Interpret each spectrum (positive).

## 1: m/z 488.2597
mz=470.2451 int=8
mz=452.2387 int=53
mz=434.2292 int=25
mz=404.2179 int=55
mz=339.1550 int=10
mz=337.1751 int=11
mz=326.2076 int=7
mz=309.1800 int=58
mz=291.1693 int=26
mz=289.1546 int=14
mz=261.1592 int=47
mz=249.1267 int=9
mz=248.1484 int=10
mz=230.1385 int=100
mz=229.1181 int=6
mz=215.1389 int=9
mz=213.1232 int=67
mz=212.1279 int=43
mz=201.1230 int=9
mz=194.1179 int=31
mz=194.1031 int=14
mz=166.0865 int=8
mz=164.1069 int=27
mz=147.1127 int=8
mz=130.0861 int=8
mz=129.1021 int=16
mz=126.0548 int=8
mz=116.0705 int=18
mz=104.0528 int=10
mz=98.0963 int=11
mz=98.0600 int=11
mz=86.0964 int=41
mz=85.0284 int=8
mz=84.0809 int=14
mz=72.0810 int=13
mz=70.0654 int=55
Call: C22H38N3O9+; most likely C22H37N3O9 as [M+H]+. No structure assigned. Retention 40 s.
Peak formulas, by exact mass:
  70.0654 C4H8N+
  72.0810 C4H10N+
  84.0809 C5H10N+
  85.0284 C4H5O2+
  86.0964 C5H12N+
  98.0600 C5H8NO+
  98.0963 C6H12N+
  116.0705 C5H10NO2+
  126.0548 C6H8NO2+
  129.1021 C6H13N2O+
  130.0861 C6H12NO2+
  147.1127 C6H15N2O2+
  164.1069 C10H14NO+
  166.0865 C9H12NO2+
  194.1031 C7H16NO5+
  194.1179 C11H16NO2+
  201.1230 C9H17N2O3+
  212.1279 C11H18NO3+
  213.1232 C10H17N2O3+
  215.1389 C10H19N2O3+
  229.1181 C10H17N2O4+
  230.1385 C11H20NO4+
  248.1484 C11H22NO5+
  249.1267 C18H17O+
  261.1592 C15H21N2O2+
  291.1693 C16H23N2O3+
  309.1800 C16H25N2O4+
  326.2076 C16H28N3O4+
  337.1751 C17H25N2O5+
  339.1550 C16H23N2O6+
  404.2179 C21H30N3O5+
  434.2292 C22H32N3O6+
  452.2387 C22H34N3O7+
Chance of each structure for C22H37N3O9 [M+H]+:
  CC(C)CC(NCC(=O)C(O)C(O)C(O)CO)C(=O)N1CCCC1C(=O)N1CCCC1C(=O)O (in silico): 0.09
  CCC(C)C(NCC(=O)C(O)C(O)C(O)CO)C(=O)N1CCCC1C(=O)N1CCCC1C(=O)O (in silico): 0.05
  something else: 0.86

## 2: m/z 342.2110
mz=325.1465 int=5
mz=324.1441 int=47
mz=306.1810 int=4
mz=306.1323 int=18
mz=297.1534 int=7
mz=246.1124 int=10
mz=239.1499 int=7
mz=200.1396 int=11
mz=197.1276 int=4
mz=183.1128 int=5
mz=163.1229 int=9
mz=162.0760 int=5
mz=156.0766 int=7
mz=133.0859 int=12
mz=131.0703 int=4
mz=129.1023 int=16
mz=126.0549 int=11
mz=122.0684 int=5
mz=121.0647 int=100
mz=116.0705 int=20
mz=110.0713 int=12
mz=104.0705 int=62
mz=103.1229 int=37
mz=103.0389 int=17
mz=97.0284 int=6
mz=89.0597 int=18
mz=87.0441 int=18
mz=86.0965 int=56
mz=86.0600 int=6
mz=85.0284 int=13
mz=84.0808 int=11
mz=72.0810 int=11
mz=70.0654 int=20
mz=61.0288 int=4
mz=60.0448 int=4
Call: Ion formula probably C14H32NO8+. This scan alone may not settle the call. Retention 44 s.
Peak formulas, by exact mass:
  61.0288 C2H5O2+
  85.0284 C4H5O2+
  87.0441 C4H7O2+
  89.0597 C4H9O2+
  97.0284 C5H5O2+
  103.0389 C4H7O3+
  121.0647 C8H9O+
  131.0703 C6H11O3+
  162.0760 C6H12NO4+
  239.1499 C10H23O6+
  297.1534 C12H25O8+

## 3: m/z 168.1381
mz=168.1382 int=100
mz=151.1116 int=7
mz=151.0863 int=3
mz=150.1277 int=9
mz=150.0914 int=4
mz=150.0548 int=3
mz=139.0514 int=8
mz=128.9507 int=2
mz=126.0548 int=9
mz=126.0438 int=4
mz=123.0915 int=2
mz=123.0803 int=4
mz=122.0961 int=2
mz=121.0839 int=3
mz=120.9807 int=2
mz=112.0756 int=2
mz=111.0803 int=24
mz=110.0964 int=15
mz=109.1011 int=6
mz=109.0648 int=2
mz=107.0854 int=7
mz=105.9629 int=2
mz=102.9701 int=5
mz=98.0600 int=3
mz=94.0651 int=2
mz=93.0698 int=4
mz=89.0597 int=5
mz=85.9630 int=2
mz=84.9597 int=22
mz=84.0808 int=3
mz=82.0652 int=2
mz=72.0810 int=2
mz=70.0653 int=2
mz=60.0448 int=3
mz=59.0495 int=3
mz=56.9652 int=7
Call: C10H18NO+; most likely C10H17NO as [M+H]+. No structure assigned. Retention 41 s.
Peak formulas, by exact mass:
  59.0495 C3H7O+
  60.0448 C2H6NO+
  70.0653 C4H8N+
  72.0810 C4H10N+
  82.0652 C5H8N+
  84.0808 C5H10N+
  93.0698 C7H9+
  94.0651 C6H8N+
  98.0600 C5H8NO+
  107.0854 C8H11+
  109.0648 C7H9O+
  109.1011 C8H13+
  110.0964 C7H12N+
  111.0803 C7H11O+
  112.0756 C6H10NO+
  122.0961 C8H12N+
  123.0803 C8H11O+
  150.1277 C10H16N+
  151.1116 C10H15O+
  168.1382 precursor

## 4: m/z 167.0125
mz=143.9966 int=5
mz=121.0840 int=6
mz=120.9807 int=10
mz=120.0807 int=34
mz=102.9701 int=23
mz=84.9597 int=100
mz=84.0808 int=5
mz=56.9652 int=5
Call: Reads as calcium adduct ion (CaC5H7N2O2+). Retention 43 s.

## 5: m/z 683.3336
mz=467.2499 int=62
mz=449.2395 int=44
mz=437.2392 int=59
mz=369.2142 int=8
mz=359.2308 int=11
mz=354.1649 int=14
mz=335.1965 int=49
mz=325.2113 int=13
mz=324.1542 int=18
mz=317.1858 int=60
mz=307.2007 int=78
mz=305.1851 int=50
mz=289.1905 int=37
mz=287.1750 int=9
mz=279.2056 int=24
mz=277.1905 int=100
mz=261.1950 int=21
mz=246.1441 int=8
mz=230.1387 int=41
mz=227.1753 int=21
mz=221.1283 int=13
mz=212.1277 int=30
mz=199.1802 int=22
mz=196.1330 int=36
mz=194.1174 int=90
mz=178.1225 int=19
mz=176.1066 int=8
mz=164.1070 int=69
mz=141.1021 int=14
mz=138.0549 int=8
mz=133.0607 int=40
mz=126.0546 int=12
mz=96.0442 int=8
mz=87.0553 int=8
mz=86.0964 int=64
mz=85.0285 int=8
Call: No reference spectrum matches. No confident formula. Losses from the precursor: C12H20O10 to 359.2308. Low-mass fragments fit 164.1070 C10H14NO+, 141.1021 C7H13N2O+, 138.0549 C7H8NO2+, 87.0553 C3H7N2O+, 86.0964 C5H12N+, 85.0285 C4H5O2+. Retention 42 s.

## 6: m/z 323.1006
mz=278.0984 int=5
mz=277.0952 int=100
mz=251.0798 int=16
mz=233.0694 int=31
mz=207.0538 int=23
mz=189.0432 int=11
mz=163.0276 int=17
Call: Likely metal adduct ion. Retention 39 s.

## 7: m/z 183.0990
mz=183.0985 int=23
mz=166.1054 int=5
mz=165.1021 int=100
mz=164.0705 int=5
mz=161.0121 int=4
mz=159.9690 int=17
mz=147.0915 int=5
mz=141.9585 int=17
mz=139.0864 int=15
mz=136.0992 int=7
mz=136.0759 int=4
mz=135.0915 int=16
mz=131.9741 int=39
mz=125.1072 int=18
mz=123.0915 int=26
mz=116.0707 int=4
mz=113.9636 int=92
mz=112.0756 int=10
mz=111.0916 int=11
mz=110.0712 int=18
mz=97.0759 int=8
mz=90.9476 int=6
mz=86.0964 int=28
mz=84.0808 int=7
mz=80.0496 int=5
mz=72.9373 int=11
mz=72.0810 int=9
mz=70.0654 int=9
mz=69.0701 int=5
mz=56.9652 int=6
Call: Likely inorganic or metal-containing ion. This scan alone may not settle the call. Retention 44 s.

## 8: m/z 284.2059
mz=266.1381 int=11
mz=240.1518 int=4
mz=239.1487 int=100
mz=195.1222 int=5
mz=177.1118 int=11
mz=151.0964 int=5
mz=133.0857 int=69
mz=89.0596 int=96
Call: Tentatively 3,6,9,12,15-Pentaoxaheptadecan-1-ol, CCOCCOCCOCCOCCOCCO (C12H26O6, [M+NH4]+). Class: Organooxygen compounds. Retention 39 s.
Peak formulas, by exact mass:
  89.0596 C4H9O2+
  151.0964 C6H15O4+
  195.1222 C8H19O5+
  239.1487 C10H23O6+
Chance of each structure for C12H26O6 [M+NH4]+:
  3,6,9,12,15-Pentaoxaheptadecan-1-ol, CCOCCOCCOCCOCCOCCO: 0.55
  something else: 0.45

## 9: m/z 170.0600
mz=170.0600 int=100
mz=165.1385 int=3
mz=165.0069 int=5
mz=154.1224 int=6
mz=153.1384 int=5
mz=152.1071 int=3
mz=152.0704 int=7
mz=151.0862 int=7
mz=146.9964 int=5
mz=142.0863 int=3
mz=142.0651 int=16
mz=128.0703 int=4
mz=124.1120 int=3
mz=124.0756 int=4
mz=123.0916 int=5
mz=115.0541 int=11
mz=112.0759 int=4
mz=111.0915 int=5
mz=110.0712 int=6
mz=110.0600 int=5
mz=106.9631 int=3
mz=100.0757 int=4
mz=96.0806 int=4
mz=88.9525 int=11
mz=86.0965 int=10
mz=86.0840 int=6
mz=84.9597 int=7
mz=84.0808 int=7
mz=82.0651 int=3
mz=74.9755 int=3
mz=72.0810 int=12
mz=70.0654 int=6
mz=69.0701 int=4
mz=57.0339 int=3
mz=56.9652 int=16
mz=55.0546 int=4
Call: Ion formula probably C11H8NO+. This scan alone may not settle the call. Retention 47 s.

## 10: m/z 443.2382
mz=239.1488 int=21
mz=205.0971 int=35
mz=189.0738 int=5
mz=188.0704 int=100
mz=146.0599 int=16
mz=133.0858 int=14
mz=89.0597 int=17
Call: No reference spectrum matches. Ranked ion formulas (unconfirmed): C21H35N2O8+ 0.54. The first would be C21H34N2O8 as [M+H]+. If C21H35N2O8+: peaks explained: 239.1488 C10H23O6+, 205.0971 C11H13N2O2+, 188.0704 C11H10NO2+, 146.0599 C9H8NO+, 89.0597 C4H9O2+. Retention 45 s.

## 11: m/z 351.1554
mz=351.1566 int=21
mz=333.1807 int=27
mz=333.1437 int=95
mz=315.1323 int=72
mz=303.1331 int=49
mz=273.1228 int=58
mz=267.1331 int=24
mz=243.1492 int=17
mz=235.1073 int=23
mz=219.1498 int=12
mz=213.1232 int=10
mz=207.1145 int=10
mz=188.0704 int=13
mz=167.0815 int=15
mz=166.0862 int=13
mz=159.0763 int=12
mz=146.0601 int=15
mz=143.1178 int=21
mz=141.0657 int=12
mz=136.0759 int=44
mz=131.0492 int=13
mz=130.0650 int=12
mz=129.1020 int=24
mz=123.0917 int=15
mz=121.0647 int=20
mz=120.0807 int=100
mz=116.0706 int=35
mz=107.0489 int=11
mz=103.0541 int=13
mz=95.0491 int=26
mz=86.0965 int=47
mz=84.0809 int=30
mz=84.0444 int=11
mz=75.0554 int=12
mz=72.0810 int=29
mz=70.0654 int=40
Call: Ion formula probably C17H23N2O6+. Retention 46 s.
Peak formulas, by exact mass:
  70.0654 C4H8N+
  72.0810 C4H10N+
  75.0554 C2H7N2O+
  84.0444 C4H6NO+
  84.0809 C5H10N+
  86.0965 C5H12N+
  95.0491 C6H7O+
  103.0541 C8H7+
  107.0489 C7H7O+
  116.0706 C5H10NO2+
  120.0807 C8H10N+
  121.0647 C8H9O+
  123.0917 C7H11N2+
  129.1020 C6H13N2O+
  130.0650 C9H8N+
  131.0492 C9H7O+
  136.0759 C8H10NO+
  141.0657 C6H9N2O2+
  143.1178 C7H15N2O+
  146.0601 C9H8NO+
  159.0763 C6H11N2O3+
  166.0862 C9H12NO2+
  167.0815 C8H11N2O2+
  188.0704 C11H10NO2+
  213.1232 C10H17N2O3+
  219.1498 C13H19N2O+
  235.1073 C12H15N2O3+
  243.1492 C15H19N2O+
  267.1331 C13H19N2O4+
  273.1228 C15H17N2O3+
  303.1331 C16H19N2O4+
  315.1323 C17H19N2O4+
  333.1437 C17H21N2O5+
  351.1566 precursor

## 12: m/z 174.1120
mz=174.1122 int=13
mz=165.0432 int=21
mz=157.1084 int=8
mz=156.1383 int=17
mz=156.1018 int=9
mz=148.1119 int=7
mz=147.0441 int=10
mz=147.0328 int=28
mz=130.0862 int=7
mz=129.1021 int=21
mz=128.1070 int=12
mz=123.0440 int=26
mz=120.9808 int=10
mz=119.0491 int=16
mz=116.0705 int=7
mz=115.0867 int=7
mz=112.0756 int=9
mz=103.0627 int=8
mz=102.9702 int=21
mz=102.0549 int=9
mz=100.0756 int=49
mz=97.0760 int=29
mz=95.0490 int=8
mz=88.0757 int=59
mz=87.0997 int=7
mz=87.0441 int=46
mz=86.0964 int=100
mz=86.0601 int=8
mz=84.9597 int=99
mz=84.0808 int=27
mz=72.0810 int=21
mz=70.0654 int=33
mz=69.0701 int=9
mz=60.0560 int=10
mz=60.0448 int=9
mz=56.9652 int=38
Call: C8H16NO3+; most likely C8H15NO3 as [M+H]+. No structure assigned. Retention 44 s.
Peak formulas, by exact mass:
  60.0448 C2H6NO+
  69.0701 C5H9+
  70.0654 C4H8N+
  72.0810 C4H10N+
  84.0808 C5H10N+
  86.0601 C4H8NO+
  86.0964 C5H12N+
  87.0441 C4H7O2+
  88.0757 C4H10NO+
  95.0490 C6H7O+
  100.0756 C5H10NO+
  102.0549 C4H8NO2+
  112.0756 C6H10NO+
  116.0705 C5H10NO2+
  128.1070 C7H14NO+
  130.0862 C6H12NO2+
  156.1018 C8H14NO2+
  174.1122 precursor

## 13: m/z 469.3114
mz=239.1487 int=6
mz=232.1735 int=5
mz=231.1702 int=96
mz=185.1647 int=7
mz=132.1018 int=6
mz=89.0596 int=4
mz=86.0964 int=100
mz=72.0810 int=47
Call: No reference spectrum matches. Ranked ion formulas (unconfirmed): C21H45N2O9+ 0.29. Low-mass fragments fit 132.1018 C6H14NO2+, 86.0964 C5H12N+, 72.0810 C4H10N+. Retention 39 s.

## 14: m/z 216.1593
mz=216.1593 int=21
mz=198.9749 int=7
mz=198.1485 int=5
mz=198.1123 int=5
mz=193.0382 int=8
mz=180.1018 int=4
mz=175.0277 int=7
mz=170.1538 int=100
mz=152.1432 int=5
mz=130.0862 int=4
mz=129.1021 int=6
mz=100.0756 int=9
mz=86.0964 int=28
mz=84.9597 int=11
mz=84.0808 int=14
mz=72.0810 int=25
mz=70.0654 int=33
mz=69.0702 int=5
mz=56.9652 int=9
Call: C11H22NO3+; most likely C11H21NO3 as [M+H]+. No structure assigned. This scan alone may not settle the call. Retention 44 s.
Peak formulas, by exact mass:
  69.0702 C5H9+
  70.0654 C4H8N+
  72.0810 C4H10N+
  84.0808 C5H10N+
  86.0964 C5H12N+
  100.0756 C5H10NO+
  130.0862 C6H12NO2+
  152.1432 C10H18N+
  170.1538 C10H20NO+
  198.1485 C11H20NO2+
  216.1593 precursor

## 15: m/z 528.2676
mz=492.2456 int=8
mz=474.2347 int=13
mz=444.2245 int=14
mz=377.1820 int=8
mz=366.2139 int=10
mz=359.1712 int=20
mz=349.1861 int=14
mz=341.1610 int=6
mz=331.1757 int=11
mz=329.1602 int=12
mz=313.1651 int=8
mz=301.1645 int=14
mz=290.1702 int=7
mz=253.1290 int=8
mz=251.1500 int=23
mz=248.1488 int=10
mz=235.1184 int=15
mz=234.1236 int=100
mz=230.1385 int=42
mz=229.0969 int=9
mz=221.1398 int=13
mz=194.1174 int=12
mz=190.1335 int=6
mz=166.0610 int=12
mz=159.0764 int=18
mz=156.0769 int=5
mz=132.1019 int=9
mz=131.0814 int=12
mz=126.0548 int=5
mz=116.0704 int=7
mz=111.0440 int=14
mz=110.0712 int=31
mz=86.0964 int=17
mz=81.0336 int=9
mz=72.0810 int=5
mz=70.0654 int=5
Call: C23H38N5O9+; most likely C23H37N5O9 as [M+H]+. No structure assigned. Retention 42 s.
Peak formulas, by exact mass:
  70.0654 C4H8N+
  72.0810 C4H10N+
  81.0336 C5H5O+
  86.0964 C5H12N+
  110.0712 C5H8N3+
  111.0440 C6H7O2+
  116.0704 C5H10NO2+
  126.0548 C6H8NO2+
  131.0814 C5H11N2O2+
  132.1019 C6H14NO2+
  156.0769 C6H10N3O2+
  159.0764 C6H11N2O3+
  166.0610 C7H8N3O2+
  190.1335 C11H16N3+
  194.1174 C11H16NO2+
  221.1398 C11H17N4O+
  229.0969 C13H13N2O2+
  230.1385 C11H20NO4+
  234.1236 C12H16N3O2+
  248.1488 C11H22NO5+
  290.1702 C12H24N3O5+
  313.1651 C16H25O6+
  329.1602 C16H25O7+
  341.1610 C17H25O7+
  359.1712 C17H27O8+
  366.2139 C17H28N5O4+
  474.2347 C23H32N5O6+
  492.2456 C23H34N5O7+
Chance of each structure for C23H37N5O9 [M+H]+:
  CC(C)CC(NCC(=O)C(O)C(O)C(O)CO)C(=O)NC(Cc1cnc[nH]1)C(=O)N1CCCC1C(=O)O (in silico): 0.17
  CCC(C)C(NCC(=O)C(O)C(O)C(O)CO)C(=O)NC(Cc1cnc[nH]1)C(=O)N1CCCC1C(=O)O (in silico): 0.03
  something else: 0.80

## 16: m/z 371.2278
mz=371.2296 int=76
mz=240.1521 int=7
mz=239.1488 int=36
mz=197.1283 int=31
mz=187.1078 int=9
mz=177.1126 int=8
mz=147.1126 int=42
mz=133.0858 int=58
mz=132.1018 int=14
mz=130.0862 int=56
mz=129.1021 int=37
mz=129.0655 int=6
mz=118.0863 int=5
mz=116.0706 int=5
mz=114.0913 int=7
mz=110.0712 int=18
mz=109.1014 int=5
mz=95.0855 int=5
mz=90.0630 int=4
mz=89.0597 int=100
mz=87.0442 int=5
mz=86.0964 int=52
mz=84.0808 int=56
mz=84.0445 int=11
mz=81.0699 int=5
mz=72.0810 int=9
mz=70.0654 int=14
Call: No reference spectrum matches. Ranked ion formulas (unconfirmed): C17H31N4O5+ 0.42. Low-mass fragments fit 147.1126 C6H15N2O2+, 132.1018 C6H14NO2+, 130.0862 C6H12NO2+, 129.1021 C6H13N2O+, 129.0655 C5H9N2O2+, 116.0706 C5H10NO2+, 114.0913 C6H12NO+, 110.0712 C5H8N3+, 95.0855 C7H11+, 89.0597 C4H9O2+, 86.0964 C5H12N+, 84.0808 C5H10N+, 84.0445 C4H6NO+, 72.0810 C4H10N+, 70.0654 C4H8N+. Retention 43 s.

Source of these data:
Species: Homo sapiens
MS platform: Q Exactive
Study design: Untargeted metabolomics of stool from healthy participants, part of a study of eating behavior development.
Method: C18 RP-UHPLC, Q Exactive, positive mode
Material: stool
Extract: ethanol-water (9:1)
Clinical group: healthy
Dataset: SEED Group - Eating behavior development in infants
